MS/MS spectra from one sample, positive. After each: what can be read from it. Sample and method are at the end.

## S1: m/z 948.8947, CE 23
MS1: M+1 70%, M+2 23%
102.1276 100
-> Ion formula probably C60H118NO6+. This scan alone may not settle the call. RT = 744 s

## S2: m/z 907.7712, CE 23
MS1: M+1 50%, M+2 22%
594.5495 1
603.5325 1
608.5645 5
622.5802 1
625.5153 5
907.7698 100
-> Ion formula probably C57H104NaO6+. RT = 741 s.
Fragment ions: 907.7698 C57H104NaO6+ (precursor); 625.5153 C39H70NaO4+

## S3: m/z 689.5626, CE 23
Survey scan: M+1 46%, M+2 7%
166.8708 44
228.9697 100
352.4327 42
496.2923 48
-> Ion formula probably C45H78KO2+. This ion alone may not settle the call. RT = 739 s

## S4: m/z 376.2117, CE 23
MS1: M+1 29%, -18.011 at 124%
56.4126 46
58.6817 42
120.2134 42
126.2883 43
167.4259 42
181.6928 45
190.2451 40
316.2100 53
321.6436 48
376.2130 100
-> Ion formula probably C21H30NO5+. This scan alone may not settle the call. Much of the strong signal is not assigned to this ion. RT = 740 s

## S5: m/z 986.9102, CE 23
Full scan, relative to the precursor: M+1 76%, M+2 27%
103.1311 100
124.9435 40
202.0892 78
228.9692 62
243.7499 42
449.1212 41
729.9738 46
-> Ion formula probably C63H120NO6+. Much of the strong signal is not assigned to this ion. RT = 740 s

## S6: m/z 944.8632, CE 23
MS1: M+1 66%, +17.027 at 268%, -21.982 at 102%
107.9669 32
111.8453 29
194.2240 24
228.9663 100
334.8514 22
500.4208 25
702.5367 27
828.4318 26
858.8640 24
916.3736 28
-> Ion formula probably C60H114NO6+. Much of the strong signal is not assigned to this ion. RT = 743 s

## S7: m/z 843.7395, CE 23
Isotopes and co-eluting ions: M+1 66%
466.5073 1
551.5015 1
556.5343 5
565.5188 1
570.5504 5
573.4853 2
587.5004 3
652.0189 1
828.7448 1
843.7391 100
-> Ion formula C52H100NaO6+; adduct and structure open. RT = 742 s

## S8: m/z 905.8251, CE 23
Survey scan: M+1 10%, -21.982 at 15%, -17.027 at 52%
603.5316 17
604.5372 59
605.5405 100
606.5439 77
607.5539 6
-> Ion formula probably C56H109N2O6+. This ion alone may not settle the call. RT = 743 s.
Fragment ions: 606.5439 C38H72NO4+; 603.5316 C34H71N2O6+

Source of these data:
Source: Homo sapiens
Mass spectrometer: Thermo Orbitrap Exploris 240
Time: 48 hours post infection
Material: cultured fibroblast cells
Strain: HFF-hTERT fibroblasts
Treatment: mock infection
Sample: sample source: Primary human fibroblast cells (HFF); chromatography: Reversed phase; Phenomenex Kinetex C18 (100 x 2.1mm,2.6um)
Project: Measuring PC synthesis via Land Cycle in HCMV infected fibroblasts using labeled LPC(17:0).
